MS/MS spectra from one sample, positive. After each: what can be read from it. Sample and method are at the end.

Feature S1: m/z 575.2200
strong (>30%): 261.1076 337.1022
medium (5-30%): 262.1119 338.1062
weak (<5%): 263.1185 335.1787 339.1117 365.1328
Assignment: Tentative composition C31H36NaO9+. RT 4.6 min.

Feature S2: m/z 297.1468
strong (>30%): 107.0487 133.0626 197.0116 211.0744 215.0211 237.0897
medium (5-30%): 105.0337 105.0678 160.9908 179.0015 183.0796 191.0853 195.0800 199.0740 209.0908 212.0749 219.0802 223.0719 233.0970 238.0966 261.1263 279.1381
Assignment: C19H21O3+; most likely C19H20O3 as [M+H]+. No structure assigned. Much of the strong signal is not assigned to this ion. RT 3.7 min.

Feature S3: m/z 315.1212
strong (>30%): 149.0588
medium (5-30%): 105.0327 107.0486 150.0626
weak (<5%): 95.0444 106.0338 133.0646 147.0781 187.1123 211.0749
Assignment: Likely Diethylene glycol dibenzoate, O=C(OCCOCCOC(=O)c1ccccc1)c1ccccc1 (C18H18O5, [M+H]+). A better scan would help confirm this. RT 4.0 min.
Ranked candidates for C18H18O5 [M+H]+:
- Diethylene glycol dibenzoate, O=C(OCCOCCOC(=O)c1ccccc1)c1ccccc1 80%
- none of these 20%

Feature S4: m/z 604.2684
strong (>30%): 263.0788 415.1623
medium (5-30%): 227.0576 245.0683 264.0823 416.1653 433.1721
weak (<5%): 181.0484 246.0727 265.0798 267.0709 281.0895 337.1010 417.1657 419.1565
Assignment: C30H39N5NaO7+; most likely C30H39N5O7 as [M+Na]+. No structure assigned. Another ion of the same compound would help confirm this. RT 3.6 min.

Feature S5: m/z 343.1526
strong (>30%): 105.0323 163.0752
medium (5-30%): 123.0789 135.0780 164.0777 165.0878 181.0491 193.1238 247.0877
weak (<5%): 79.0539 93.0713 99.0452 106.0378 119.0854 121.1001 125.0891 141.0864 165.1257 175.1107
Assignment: Tentatively Di(propylene glycol) dibenzoate, CC(COCC(C)OC(=O)c1ccccc1)OC(=O)c1ccccc1 (C20H22O5, [M+H]+). Likely class: Benzene and substituted derivatives. RT 4.2 min.
Ranked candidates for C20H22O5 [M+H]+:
- Di(propylene glycol) dibenzoate, CC(COCC(C)OC(=O)c1ccccc1)OC(=O)c1ccccc1 59%
- 2-(2-benzoyloxypropoxy)propyl benzoate, CC(COC(=O)c1ccccc1)OCC(C)OC(=O)c1ccccc1 11%
- 3-(3-benzoyloxypropoxy)propyl benzoate, O=C(OCCCOCCCOC(=O)c1ccccc1)c1ccccc1 10%
- 2-(1-benzoyloxypropan-2-yloxy)propyl benzoate, CC(COC(=O)c1ccccc1)OC(C)COC(=O)c1ccccc1 9%
- none of these 11%

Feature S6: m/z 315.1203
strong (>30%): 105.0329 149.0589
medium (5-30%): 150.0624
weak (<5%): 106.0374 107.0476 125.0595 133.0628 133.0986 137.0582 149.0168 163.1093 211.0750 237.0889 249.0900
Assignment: Tentatively Diethylene glycol dibenzoate, O=C(OCCOCCOC(=O)c1ccccc1)c1ccccc1 (C18H18O5, [M+H]+). A better scan would help confirm this. RT 4.2 min.
Ranked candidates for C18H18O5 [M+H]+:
- Diethylene glycol dibenzoate, O=C(OCCOCCOC(=O)c1ccccc1)c1ccccc1 66%
- none of these 34%

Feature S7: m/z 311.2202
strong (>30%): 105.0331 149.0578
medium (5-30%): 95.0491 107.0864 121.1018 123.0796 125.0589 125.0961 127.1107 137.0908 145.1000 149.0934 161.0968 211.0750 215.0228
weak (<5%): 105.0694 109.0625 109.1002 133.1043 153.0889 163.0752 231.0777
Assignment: C18H31O4+; most likely C18H30O4 as [M+H]+. No structure assigned. Much of the strong signal is not assigned to this ion. RT 4.4 min.

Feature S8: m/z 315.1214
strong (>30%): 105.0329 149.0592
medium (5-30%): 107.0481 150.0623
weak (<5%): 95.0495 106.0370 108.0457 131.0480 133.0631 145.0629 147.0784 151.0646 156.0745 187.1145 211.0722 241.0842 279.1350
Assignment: Likely Diethylene glycol dibenzoate, O=C(OCCOCCOC(=O)c1ccccc1)c1ccccc1 (C18H18O5, [M+H]+). A better scan would help confirm this. RT 4.0 min.
Ranked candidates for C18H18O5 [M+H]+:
- Diethylene glycol dibenzoate, O=C(OCCOCCOC(=O)c1ccccc1)c1ccccc1 78%
- none of these 22%

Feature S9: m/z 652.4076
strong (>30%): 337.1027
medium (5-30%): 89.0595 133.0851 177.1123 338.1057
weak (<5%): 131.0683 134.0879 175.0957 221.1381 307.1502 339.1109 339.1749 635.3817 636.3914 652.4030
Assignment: Tentative composition C28H62NO15+. RT 3.5 min.

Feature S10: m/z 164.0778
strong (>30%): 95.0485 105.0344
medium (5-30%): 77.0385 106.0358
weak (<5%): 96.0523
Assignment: The ion is C10H11O2+. The selected precursor is its M+1 isotope peak. RT 4.4 min.

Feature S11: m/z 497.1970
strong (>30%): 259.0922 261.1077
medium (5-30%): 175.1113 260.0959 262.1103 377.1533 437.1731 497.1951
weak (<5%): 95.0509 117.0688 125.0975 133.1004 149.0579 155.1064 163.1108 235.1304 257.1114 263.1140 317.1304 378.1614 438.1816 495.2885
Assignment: C22H34NaO11+; most likely C22H34O11 as [M+Na]+. No structure assigned. A better scan would help confirm this. RT 4.8 min.

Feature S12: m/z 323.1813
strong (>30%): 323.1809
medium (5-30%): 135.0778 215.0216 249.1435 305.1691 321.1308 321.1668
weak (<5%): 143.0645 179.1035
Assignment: The ion is C16H28NaO5+. A better scan would help confirm this. RT 4.1 min.

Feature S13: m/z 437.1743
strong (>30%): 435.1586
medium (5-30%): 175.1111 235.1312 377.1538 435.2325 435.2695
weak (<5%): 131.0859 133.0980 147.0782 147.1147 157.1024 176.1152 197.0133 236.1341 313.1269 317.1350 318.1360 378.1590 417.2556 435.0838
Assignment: C20H30NaO9+; most likely C20H30O9 as [M+Na]+. No structure assigned. RT 4.8 min.

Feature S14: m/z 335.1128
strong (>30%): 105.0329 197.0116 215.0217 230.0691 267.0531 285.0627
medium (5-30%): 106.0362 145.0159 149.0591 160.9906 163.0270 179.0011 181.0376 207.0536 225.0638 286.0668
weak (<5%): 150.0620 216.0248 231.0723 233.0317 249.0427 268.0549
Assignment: Likely metal adduct ion. RT 3.7 min.

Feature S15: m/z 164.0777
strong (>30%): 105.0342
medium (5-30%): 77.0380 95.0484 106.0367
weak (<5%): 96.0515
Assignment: The ion is C10H11O2+. The selected precursor is its M+1 isotope peak. RT 4.5 min.

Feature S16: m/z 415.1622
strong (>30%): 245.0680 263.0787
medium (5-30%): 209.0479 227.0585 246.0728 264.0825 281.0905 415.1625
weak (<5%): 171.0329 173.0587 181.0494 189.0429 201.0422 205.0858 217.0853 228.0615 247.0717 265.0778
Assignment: Tentative composition C19H27O10+. Possibly formed in the source. RT 3.5 min.

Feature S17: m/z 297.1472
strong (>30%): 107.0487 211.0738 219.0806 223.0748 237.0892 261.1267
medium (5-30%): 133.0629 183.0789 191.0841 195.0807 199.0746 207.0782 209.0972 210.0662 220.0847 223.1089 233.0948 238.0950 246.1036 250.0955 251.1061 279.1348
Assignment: C19H21O3+; most likely C19H20O3 as [M+H]+. No structure assigned. RT 3.6 min.

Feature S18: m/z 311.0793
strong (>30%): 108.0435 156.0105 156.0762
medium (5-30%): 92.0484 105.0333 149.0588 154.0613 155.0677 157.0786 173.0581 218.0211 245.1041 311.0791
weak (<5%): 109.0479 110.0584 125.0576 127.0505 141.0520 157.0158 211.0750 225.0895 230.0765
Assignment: [M+H]+ of C12H14N4O4S; a weak lead is Sulfadimethoxine, COc1cc(NS(=O)(=O)c2ccc(N)cc2)nc(OC)n1 or something close to it. A better scan would help confirm this. RT 3.9 min.
Ranked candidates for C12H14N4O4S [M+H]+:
- Sulfadimethoxine, COc1cc(NS(=O)(=O)c2ccc(N)cc2)nc(OC)n1 24%
- Sulfadoxine, COc1ncnc(NS(=O)(=O)c2ccc(N)cc2)c1OC 7%
- sulphamoprine, COc1cc(OC)nc(NS(=O)(=O)c2ccc(N)cc2)n1 3%
- none of these 66%

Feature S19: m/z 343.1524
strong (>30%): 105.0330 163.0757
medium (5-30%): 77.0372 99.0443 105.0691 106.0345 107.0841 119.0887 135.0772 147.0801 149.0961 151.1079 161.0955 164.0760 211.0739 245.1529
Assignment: Tentatively Di(propylene glycol) dibenzoate, CC(COCC(C)OC(=O)c1ccccc1)OC(=O)c1ccccc1 (C20H22O5, [M+H]+). Likely class: Benzene and substituted derivatives. RT 4.1 min.
Ranked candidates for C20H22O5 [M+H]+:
- Di(propylene glycol) dibenzoate, CC(COCC(C)OC(=O)c1ccccc1)OC(=O)c1ccccc1 58%
- 2-(2-benzoyloxypropoxy)propyl benzoate, CC(COC(=O)c1ccccc1)OCC(C)OC(=O)c1ccccc1 11%
- 3-(3-benzoyloxypropoxy)propyl benzoate, O=C(OCCCOCCCOC(=O)c1ccccc1)c1ccccc1 10%
- 2-(1-benzoyloxypropan-2-yloxy)propyl benzoate, CC(COC(=O)c1ccccc1)OC(C)COC(=O)c1ccccc1 9%
- none of these 12%

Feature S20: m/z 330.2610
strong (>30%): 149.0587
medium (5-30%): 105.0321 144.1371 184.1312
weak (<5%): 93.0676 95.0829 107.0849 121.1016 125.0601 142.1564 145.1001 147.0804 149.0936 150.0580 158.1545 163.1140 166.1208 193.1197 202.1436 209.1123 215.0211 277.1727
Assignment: Tentative composition C18H36NO4+. A better scan would help confirm this. RT 4.4 min.

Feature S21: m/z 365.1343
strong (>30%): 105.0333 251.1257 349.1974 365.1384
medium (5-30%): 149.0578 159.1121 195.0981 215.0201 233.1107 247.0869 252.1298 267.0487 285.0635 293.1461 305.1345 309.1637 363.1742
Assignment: Tentative composition C20H22NaO5+. A better scan would help confirm this. RT 3.8 min.

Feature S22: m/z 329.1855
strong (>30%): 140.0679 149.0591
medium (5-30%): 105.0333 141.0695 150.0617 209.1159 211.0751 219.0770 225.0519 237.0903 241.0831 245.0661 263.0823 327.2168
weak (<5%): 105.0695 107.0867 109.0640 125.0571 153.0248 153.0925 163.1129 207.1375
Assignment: Tentative composition C19H25N2O3+. RT 3.5 min.

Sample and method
Sample origin: Homo sapiens
Acquired on: maXis
Study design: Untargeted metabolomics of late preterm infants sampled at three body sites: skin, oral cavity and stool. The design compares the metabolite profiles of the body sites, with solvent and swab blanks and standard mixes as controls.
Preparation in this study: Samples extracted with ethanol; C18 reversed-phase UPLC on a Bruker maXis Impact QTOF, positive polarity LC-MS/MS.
Method: C18 RP-UPLC maXis Impact positive mode
Material: skin swab
Clinical group: healthy late preterm infant
MassIVE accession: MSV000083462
